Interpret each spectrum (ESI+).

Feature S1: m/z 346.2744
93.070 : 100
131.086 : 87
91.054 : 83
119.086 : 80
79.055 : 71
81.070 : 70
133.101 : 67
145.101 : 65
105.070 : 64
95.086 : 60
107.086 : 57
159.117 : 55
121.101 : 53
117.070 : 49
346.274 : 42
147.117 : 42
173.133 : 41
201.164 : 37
Tentatively the lipid NAE 20:5 (C22H35NO2, [M+H]+). Retention 5.3 min.
Peak assignments: 346.274 C22H36NO2+ precursor | 201.164 C15H21+ | 173.133 C13H17+ | 159.117 C12H15+ | 147.117 C11H15+ | 145.101 C11H13+ | 133.101 C10H13+ | 131.086 C10H11+ | 121.101 C9H13+ | 119.086 C9H11+ | 117.070 C9H9+ | 107.086 C8H11+ | 105.070 C8H9+ | 95.086 C7H11+ | 93.070 C7H9+ | 91.054 C7H7+ | 81.070 C6H9+ | 79.055 C6H7+

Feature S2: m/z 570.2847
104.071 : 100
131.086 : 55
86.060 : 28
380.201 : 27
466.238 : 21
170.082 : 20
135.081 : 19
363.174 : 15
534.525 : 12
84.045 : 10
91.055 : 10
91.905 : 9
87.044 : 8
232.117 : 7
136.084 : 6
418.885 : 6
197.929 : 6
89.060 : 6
Small ions: 170.082 C8H12NO3+, 135.081 C9H11O+, 131.086 C10H11+, 104.071 C4H10NO2+, 91.055 C7H7+, 89.060 C4H9O2+, 87.044 C4H7O2+, 86.060 C4H8NO+, 84.045 C4H6NO+. Formula candidates: C35H40NO6+ 0.38. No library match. Retention 5.3 min.

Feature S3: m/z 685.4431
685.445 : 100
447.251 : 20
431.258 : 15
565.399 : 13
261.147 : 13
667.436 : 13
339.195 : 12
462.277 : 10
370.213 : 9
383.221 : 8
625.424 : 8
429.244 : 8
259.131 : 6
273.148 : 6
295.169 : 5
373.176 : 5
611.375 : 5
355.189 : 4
Losses from the precursor: C2H4O2 to 625.424. Formula: undetermined. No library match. Retention 5.3 min.

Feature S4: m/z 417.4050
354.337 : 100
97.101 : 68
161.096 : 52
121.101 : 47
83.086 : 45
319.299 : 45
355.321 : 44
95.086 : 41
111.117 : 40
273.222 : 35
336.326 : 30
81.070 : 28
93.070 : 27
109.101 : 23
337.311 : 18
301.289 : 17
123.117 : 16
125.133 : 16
Small ions: 125.133 C9H17+, 123.117 C9H15+, 121.101 C9H13+, 111.117 C8H15+, 109.101 C8H13+, 97.101 C7H13+, 95.086 C7H11+, 93.070 C7H9+, 83.086 C6H11+, 81.070 C6H9+. Formula candidates: C24H53N2O3+ 0.08. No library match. Retention 5.3 min.

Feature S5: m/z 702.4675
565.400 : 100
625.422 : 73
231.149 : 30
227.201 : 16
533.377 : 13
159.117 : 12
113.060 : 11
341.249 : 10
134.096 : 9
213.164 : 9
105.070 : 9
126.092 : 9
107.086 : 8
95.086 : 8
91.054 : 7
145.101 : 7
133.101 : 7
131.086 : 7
Small ions: 159.117 C12H15+, 145.101 C11H13+, 134.096 C9H12N+, 133.101 C10H13+, 131.086 C10H11+, 126.092 C7H12NO+, 113.060 C6H9O2+, 107.086 C8H11+, 105.070 C8H9+, 95.086 C7H11+, 91.054 C7H7+. Formula candidates: C35H70NNaO9P+ 0.24. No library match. Retention 5.3 min.

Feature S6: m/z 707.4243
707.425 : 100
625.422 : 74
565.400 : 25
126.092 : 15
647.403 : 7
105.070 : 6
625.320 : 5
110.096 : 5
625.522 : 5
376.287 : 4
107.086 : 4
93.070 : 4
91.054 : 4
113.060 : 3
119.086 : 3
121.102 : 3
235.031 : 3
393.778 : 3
Small ions: 126.092 C7H12NO+, 110.096 C7H12N+, 107.086 C8H11+, 105.070 C8H9+. Formula: undetermined. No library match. Retention 5.3 min.

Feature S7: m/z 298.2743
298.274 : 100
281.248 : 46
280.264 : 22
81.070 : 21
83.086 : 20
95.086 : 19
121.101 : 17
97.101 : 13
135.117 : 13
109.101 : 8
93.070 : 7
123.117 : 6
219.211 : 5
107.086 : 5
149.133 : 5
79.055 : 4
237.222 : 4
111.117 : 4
Tentatively the lipid NAE 16:1 (C18H35NO2, [M+H]+). Retention 5.4 min.
Peak assignments: 298.274 C18H36NO2+ precursor | 281.248 C18H33O2+ (NH3 lost) | 280.264 C18H34NO+ (H2O lost) | 237.222 C16H29O+ (C2H7NO lost) | 219.211 C16H27+ (C2H9NO2 lost) | 149.133 C11H17+ | 135.117 C10H15+ | 123.117 C9H15+ | 121.101 C9H13+ | 111.117 C8H15+ | 109.101 C8H13+ | 107.086 C8H11+ | 97.101 C7H13+ | 95.086 C7H11+ | 93.070 C7H9+ | 83.086 C6H11+ | 81.070 C6H9+ | 79.055 C6H7+

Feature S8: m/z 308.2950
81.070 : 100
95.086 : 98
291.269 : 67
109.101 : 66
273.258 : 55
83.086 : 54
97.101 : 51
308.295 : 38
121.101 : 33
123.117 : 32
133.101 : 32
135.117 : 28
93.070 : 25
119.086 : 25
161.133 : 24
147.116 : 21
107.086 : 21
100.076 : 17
Likely formula C20H37NO ([M+H]+, ion C20H38NO+). Retention 5.4 min.
Peak assignments: 308.295 C20H38NO+ precursor | 291.269 C20H35O+ (NH3 lost) | 273.258 C20H33+ (H2O + NH3 lost) | 161.133 C12H17+ | 147.116 C11H15+ | 135.117 C10H15+ | 133.101 C10H13+ | 123.117 C9H15+ | 121.101 C9H13+ | 119.086 C9H11+ | 109.101 C8H13+ | 107.086 C8H11+ | 100.076 C5H10NO+ | 97.101 C7H13+ | 95.086 C7H11+ | 93.070 C7H9+ | 83.086 C6H11+ | 81.070 C6H9+

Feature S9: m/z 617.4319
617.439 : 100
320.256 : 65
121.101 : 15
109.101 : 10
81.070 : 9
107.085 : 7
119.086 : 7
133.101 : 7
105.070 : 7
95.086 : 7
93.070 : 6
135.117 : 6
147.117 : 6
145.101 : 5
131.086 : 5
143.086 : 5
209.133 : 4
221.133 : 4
Small ions: 147.117 C11H15+, 145.101 C11H13+, 143.086 C11H11+, 135.117 C10H15+, 133.101 C10H13+, 131.086 C10H11+, 121.101 C9H13+, 119.086 C9H11+, 109.101 C8H13+, 107.085 C8H11+, 105.070 C8H9+, 95.086 C7H11+, 93.070 C7H9+, 81.070 C6H9+. Formula: undetermined. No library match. Retention 5.4 min.

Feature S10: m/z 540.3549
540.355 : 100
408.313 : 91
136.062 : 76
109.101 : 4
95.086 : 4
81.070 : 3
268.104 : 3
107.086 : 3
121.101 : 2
[M+H]+ of C30H45N5O4; a weak lead is N6-Tuberculosinyladenosine, CC(=CCNc1ncnc2c1ncn2C1OC(CO)C(O)C1O)CCC1(C)C(C)CC=C2C1CCCC2(C)C or something close to it. Retention 5.6 min.
Structure candidates, most likely first: N6-Tuberculosinyladenosine, CC(=CCNc1ncnc2c1ncn2C1OC(CO)C(O)C1O)CCC1(C)C(C)CC=C2C1CCCC2(C)C as [M+H]+ 17% | CC(=CCNc1ncnc2c1ncn2C1OC(CO)C(O)C1O)CCC1(C)C(C)CCC2(C)C(C)=CCCC21 as [M+H]+ (in silico) 3% | 1-tuberculosinyladenosine, CC(=CC[n+]1cnc2c(ncn2C2OC(CO)C(O)C2O)c1N)CCC1(C)C(C)CC=C2C1CCCC2(C)C as [M]+ 3% | other 77%
Peak assignments: 540.355 C30H46N5O4+ precursor | 408.313 C25H38N5+ | 136.062 C5H6N5+ | 109.101 C8H13+ | 95.086 C7H11+

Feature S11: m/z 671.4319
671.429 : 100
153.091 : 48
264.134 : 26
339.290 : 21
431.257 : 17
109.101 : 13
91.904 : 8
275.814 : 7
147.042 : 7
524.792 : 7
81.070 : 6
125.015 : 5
Small ions: 109.101 C8H13+, 81.070 C6H9+. Formula: undetermined. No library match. Retention 5.6 min.

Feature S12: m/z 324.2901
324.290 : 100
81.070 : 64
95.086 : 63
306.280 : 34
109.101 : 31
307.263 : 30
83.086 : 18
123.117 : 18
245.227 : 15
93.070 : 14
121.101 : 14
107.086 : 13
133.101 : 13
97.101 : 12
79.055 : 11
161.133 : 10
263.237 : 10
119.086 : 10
Likely formula C20H37NO2 ([M+H]+, ion C20H38NO2+). Retention 5.7 min.
Peak assignments: 324.290 C20H38NO2+ precursor | 307.263 C20H35O2+ (NH3 lost) | 306.280 C20H36NO+ (H2O lost) | 263.237 C18H31O+ (C2H7NO lost) | 245.227 C18H29+ (C2H9NO2 lost) | 161.133 C12H17+ | 133.101 C10H13+ | 123.117 C9H15+ | 121.101 C9H13+ | 119.086 C9H11+ | 109.101 C8H13+ | 107.086 C8H11+ | 97.101 C7H13+ | 95.086 C7H11+ | 93.070 C7H9+ | 83.086 C6H11+ | 81.070 C6H9+ | 79.055 C6H7+

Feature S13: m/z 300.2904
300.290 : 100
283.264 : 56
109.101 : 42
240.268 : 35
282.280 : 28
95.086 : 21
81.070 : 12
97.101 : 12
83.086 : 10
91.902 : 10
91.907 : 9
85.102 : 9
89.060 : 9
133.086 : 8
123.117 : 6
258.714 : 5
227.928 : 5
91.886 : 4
[M+H]+ of C18H37NO2; probably Palmitoylethanolamide, CCCCCCCCCCCCCCCC(=O)NCCO or a near isomer. Retention 5.7 min.
Structure candidates for C18H37NO2 [M+H]+, most likely first: Palmitoylethanolamide, CCCCCCCCCCCCCCCC(=O)NCCO 73% | 2-aminoethyl hexadecanoate, CCCCCCCCCCCCCCCC(=O)OCCN 4% | other 23%
Peak assignments: 300.290 C18H38NO2+ precursor | 283.264 C18H35O2+ (NH3 lost) | 282.280 C18H36NO+ (H2O lost) | 240.268 C16H34N+ (C2H4O2 lost) | 123.117 C9H15+ | 109.101 C8H13+ | 97.101 C7H13+ | 95.086 C7H11+ | 85.102 C6H13+ | 83.086 C6H11+ | 81.070 C6H9+

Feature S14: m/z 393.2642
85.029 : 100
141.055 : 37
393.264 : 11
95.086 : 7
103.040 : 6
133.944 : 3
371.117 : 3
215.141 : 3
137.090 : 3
Tentative composition C23H37O5+. Retention 5.8 min.
Peak assignments: 393.264 C23H37O5+ precursor | 141.055 C7H9O3+ | 103.040 C4H7O3+ | 95.086 C7H11+ | 85.029 C4H5O2+

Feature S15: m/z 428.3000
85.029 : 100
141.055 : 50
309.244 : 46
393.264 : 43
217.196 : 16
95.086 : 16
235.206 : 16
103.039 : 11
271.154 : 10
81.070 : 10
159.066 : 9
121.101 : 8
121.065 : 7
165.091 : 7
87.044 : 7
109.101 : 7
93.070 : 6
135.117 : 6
Tentative composition C23H42NO6+. Retention 5.8 min.
Peak assignments: 393.264 C23H37O5+ (H2O + NH3 lost) | 309.244 C19H33O3+ | 271.154 C14H23O5+ | 235.206 C16H27O+ | 217.196 C16H25+ | 165.091 C10H13O2+ | 159.066 C7H11O4+ | 141.055 C7H9O3+ | 135.117 C10H15+ | 121.101 C9H13+ | 121.065 C8H9O+ | 109.101 C8H13+ | 103.039 C4H7O3+ | 95.086 C7H11+ | 93.070 C7H9+ | 87.044 C4H7O2+ | 85.029 C4H5O2+ | 81.070 C6H9+

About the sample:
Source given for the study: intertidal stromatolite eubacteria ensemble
Acquired on: Q Exactive
Preparation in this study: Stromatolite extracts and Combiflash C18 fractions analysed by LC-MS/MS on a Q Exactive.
Setting: intertidal pool
Dataset: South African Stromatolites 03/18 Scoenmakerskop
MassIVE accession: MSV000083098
